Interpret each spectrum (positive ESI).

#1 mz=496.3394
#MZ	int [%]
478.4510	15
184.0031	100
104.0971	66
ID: Ion formula probably C24H51NO7P+. Elutes at 19.5 min.

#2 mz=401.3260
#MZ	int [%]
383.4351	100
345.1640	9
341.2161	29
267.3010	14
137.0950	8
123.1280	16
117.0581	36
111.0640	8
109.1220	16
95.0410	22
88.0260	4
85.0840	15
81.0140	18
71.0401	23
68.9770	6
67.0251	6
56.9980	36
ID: The ion is C23H45O5+. A better scan would help confirm this. Some main peaks are unassigned, so the spectrum may be mixed. Elutes at 19.6 min.

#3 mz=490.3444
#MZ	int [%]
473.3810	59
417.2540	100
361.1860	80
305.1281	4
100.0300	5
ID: Ion formula probably C29H49NO3P+. A better scan would help confirm this. Elutes at 19.5 min.

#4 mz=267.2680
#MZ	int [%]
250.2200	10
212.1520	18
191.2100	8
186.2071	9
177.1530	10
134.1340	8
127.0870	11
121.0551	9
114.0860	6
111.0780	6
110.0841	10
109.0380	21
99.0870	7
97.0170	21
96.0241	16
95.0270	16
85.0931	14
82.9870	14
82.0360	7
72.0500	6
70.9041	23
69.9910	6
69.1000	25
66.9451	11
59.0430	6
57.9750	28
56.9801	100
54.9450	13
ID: The ion is C18H35O+. A better scan would help confirm this. Some main peaks are unassigned, so the spectrum may be mixed. Elutes at 19.6 min.

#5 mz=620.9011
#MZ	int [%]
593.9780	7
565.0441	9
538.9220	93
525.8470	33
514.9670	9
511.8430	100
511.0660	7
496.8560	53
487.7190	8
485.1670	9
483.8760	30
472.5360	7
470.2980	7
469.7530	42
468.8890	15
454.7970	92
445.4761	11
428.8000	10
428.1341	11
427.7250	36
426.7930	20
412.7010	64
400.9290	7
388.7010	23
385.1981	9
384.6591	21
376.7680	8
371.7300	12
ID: Likely inorganic or metal-containing ion. (p = 0.65). Elutes at 19.5 min.

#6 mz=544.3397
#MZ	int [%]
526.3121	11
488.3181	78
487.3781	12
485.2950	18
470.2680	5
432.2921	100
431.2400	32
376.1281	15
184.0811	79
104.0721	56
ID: Ion formula probably C28H51NO7P+. Elutes at 19.6 min.

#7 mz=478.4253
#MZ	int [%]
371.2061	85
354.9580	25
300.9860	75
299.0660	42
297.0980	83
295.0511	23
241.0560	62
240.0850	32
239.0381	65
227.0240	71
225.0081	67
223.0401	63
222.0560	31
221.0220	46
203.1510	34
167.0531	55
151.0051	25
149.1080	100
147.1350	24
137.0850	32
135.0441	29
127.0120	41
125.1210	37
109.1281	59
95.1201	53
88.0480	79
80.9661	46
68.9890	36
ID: Ion formula probably C30H56NO3+. Some main peaks are unassigned, so the spectrum may be mixed. Elutes at 19.6 min.

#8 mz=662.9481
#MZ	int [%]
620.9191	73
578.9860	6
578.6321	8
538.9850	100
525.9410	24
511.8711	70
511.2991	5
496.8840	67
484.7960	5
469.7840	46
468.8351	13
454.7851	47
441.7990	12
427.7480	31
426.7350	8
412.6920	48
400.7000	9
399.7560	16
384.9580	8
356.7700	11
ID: Likely inorganic or metal-containing ion. (p = 0.65). Elutes at 19.5 min.

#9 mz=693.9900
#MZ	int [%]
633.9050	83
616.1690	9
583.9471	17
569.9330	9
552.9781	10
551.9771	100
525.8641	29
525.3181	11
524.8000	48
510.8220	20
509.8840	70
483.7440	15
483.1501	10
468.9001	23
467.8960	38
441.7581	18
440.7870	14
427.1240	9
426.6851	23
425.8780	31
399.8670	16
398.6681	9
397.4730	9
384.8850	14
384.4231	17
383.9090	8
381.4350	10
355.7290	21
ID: Likely inorganic or metal-containing ion. (p = 0.65). Elutes at 19.5 min.

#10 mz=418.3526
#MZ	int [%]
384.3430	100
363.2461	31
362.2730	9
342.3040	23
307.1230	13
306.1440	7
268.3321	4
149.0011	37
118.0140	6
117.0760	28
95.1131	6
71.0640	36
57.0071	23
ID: The ion is C23H48NO5+. A better scan would help confirm this. Some main peaks are unassigned, so the spectrum may be mixed. Elutes at 19.6 min.

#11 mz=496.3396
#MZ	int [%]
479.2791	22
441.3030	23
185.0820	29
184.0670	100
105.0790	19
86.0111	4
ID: Ion formula probably C24H51NO7P+. Some main peaks are unassigned, so the spectrum may be mixed. Elutes at 19.5 min.

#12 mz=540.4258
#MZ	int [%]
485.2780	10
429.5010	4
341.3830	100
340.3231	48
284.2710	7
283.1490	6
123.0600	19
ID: Ion formula probably C31H58NO6+. Elutes at 19.6 min.

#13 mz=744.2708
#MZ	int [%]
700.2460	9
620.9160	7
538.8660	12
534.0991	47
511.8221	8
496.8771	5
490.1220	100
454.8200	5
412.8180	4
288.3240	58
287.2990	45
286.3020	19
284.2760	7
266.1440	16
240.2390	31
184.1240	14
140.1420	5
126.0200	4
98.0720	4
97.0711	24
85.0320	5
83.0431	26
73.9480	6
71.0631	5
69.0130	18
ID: Ion formula probably C33H46NO18+. A better scan would help confirm this. Some main peaks are unassigned, so the spectrum may be mixed. Elutes at 19.6 min.

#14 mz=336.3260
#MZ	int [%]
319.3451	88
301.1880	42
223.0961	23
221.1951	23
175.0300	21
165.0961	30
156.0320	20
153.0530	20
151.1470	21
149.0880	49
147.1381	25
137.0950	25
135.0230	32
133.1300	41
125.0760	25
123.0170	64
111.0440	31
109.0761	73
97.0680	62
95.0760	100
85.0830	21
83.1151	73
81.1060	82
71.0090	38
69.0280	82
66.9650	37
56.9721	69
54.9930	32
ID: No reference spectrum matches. No formula scored well. Elutes at 19.6 min.

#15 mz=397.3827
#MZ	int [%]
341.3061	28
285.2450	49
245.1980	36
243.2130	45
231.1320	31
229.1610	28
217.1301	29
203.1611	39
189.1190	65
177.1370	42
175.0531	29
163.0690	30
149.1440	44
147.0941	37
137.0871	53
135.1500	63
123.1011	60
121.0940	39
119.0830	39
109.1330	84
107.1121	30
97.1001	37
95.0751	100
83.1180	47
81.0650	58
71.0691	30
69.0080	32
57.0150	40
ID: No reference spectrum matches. No formula scored well. Elutes at 19.6 min.

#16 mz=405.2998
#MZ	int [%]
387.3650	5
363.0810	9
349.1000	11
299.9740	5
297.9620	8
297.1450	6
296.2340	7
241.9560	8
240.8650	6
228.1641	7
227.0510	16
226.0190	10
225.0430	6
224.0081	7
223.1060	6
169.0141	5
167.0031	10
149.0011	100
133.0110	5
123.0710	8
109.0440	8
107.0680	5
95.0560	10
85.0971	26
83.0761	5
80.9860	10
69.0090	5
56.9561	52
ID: The ion is C25H41O4+. A better scan would help confirm this. Some main peaks are unassigned, so the spectrum may be mixed. Elutes at 19.6 min.

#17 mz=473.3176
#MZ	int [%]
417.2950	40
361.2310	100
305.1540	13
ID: Ion formula probably C29H46O3P+. A better scan would help confirm this. Elutes at 19.5 min.

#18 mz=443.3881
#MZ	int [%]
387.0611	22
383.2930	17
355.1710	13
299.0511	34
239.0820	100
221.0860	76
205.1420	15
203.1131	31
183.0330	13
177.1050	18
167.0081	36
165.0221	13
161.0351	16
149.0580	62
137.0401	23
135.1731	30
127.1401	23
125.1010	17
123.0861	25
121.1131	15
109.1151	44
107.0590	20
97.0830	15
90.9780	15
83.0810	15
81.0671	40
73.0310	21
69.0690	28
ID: Ion formula probably C30H51O2+. Some main peaks are unassigned, so the spectrum may be mixed. Elutes at 19.5 min.

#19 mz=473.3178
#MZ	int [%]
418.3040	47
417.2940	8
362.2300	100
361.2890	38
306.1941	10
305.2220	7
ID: Ion formula probably C29H46O3P+. A better scan would help confirm this. Some main peaks are unassigned, so the spectrum may be mixed. Elutes at 19.5 min.

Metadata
Source: Homo sapiens
Mass spectrometer: Orbitrap Eclipse
Material: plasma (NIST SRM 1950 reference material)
Method: MS/MS in quadrupole linear ion trap
Project: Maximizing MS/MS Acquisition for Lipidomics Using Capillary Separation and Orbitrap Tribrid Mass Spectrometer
Keywords: lipidomics, nanoLC, tribrid instrument
